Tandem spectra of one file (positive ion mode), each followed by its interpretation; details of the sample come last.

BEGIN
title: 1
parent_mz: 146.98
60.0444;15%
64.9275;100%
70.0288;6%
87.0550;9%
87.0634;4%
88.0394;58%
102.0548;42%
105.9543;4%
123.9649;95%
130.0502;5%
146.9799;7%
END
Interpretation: No confident match or formula. Eluted at 455 s.

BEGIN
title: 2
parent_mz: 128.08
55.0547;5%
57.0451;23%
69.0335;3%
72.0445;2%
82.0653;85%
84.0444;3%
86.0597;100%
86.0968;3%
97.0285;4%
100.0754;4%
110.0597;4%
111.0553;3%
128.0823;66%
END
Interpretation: Small ions: 86.0597 C4H8NO+, 82.0653 C5H8N+. Eluted at 453 s.

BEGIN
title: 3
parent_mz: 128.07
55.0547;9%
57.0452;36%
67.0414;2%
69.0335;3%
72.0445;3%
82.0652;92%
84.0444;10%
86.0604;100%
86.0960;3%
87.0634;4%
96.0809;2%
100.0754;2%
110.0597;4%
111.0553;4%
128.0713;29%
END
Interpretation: Small ions: 86.0604 C4H8NO+, 84.0444 C4H6NO+, 82.0652 C5H8N+, 55.0547 C4H7+. Eluted at 456 s.

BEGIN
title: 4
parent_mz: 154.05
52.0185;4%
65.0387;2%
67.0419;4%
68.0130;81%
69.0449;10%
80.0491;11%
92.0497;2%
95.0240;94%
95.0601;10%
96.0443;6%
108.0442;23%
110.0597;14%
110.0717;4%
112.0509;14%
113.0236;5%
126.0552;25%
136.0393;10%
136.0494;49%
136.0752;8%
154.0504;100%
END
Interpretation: Small ions: 126.0552 C6H8NO2+, 113.0236 C5H5O3+, 112.0509 C4H6N3O+, 110.0597 C6H8NO+, 108.0442 C6H6NO+, 96.0443 C5H6NO+, 95.0240 C4H3N2O+, 80.0491 C5H6N+, 68.0130 C3H2NO+. Eluted at 451 s.

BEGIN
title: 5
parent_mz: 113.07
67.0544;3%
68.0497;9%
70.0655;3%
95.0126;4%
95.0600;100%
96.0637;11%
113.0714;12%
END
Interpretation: Small ions: 95.0600 C5H7N2+, 68.0497 C4H6N+. Eluted at 455 s.

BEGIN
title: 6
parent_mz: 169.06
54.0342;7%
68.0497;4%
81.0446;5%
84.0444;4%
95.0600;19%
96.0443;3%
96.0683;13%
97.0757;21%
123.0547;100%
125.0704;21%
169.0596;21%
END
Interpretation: Small ions: 97.0757 C5H9N2+, 95.0600 C5H7N2+, 81.0446 C4H5N2+, 54.0342 C3H4N+. Eluted at 454 s.

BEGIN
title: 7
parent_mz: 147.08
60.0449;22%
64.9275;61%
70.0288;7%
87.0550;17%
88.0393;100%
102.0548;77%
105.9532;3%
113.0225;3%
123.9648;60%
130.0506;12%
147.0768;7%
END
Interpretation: Unassigned. Eluted at 449 s.

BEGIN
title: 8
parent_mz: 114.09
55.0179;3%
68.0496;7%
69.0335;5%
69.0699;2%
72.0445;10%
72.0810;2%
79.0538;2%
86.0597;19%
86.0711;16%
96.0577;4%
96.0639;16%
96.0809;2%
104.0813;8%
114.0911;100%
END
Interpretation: Small ions: 96.0809 C6H10N+, 86.0711 C3H8N3+, 86.0597 C4H8NO+, 72.0810 C4H10N+, 72.0445 C3H6NO+, 69.0699 C5H9+, 69.0335 C4H5O+, 68.0496 C4H6N+, 55.0179 C3H3O+. Eluted at 452 s.

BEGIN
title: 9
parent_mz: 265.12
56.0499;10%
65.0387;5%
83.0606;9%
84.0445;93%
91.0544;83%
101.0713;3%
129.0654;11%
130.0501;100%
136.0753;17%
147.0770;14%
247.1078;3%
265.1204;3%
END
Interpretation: Small ions: 130.0501 C5H8NO3+, 129.0654 C5H9N2O2+, 91.0544 C7H7+, 84.0445 C4H6NO+, 83.0606 C4H7N2+, 56.0499 C3H6N+. Often a marker: 91.0544 (benzyl or tropylium), 84.0445 (glutamate or glutamine fragment); isomers are possible. Eluted at 449 s.

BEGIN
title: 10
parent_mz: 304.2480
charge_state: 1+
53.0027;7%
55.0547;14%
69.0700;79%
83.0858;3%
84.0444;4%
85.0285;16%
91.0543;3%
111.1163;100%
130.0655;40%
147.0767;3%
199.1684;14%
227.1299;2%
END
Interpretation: Small ions: 111.1163 C8H15+, 85.0285 C4H5O2+, 69.0700 C5H9+. Eluted at 457 s.

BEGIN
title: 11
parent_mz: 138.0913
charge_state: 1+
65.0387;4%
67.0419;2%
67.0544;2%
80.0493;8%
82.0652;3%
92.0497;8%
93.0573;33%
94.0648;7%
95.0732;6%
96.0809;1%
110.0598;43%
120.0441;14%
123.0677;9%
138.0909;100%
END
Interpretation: Small ions: 110.0598 C6H8NO+, 94.0648 C6H8N+, 92.0497 C6H6N+, 82.0652 C5H8N+, 80.0493 C5H6N+, 67.0544 C5H7+, 65.0387 C5H5+. Eluted at 452 s.

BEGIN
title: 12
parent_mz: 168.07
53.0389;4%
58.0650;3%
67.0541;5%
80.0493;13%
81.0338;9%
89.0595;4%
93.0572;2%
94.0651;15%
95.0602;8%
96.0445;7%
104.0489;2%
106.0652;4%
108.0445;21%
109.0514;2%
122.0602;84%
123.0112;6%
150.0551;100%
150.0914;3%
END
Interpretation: Small ions: 95.0602 C5H7N2+, 94.0651 C6H8N+. Eluted at 457 s.

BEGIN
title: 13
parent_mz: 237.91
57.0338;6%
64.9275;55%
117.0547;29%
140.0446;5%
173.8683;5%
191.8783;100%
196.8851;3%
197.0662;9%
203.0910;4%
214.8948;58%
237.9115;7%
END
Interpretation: Likely inorganic or metal-containing ion. Eluted at 456 s.

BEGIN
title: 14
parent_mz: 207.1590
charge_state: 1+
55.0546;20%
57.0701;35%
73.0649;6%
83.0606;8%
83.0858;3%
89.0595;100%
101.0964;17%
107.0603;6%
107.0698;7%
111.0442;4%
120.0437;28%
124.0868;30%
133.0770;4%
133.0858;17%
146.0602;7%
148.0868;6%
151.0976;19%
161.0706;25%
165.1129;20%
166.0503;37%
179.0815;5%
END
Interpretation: Small ions: 151.0976 C7H11N4+, 148.0868 C8H10N3+, 133.0858 C6H13O3+, 124.0868 C6H10N3+, 107.0603 C6H7N2+, 101.0964 C6H13O+, 89.0595 C4H9O2+, 83.0606 C4H7N2+, 73.0649 C4H9O+, 57.0701 C4H9+. Often a marker: 133.0858 (polyethylene glycol unit), 89.0595 (polyethylene glycol unit); isomers are possible. Eluted at 457 s.

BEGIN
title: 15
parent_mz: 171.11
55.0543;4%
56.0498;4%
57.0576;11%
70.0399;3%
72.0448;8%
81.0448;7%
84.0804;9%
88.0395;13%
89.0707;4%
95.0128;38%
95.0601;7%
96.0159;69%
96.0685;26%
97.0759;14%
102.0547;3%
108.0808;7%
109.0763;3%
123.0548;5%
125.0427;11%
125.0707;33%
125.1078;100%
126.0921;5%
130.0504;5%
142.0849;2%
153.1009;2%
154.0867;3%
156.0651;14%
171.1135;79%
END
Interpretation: Small ions: 125.0707 C6H9N2O+, 97.0759 C5H9N2+, 95.0601 C5H7N2+. Eluted at 455 s.

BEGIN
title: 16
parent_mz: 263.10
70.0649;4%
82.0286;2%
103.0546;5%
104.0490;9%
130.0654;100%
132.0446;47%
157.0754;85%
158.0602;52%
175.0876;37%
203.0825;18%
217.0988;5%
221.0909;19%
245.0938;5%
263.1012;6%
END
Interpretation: Small ions: 104.0490 C7H6N+, 103.0546 C8H7+. Eluted at 451 s.

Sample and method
Source: Homo sapiens
Acquired on: Q Exactive
Material: urine
Smoking: Smoker
Clinical group: resistant hypertension patients
Extract: chloroform/methanol/water (1:3:1)
Method: pHILIC, Q Exactive, positive mode MS/MS
Dataset: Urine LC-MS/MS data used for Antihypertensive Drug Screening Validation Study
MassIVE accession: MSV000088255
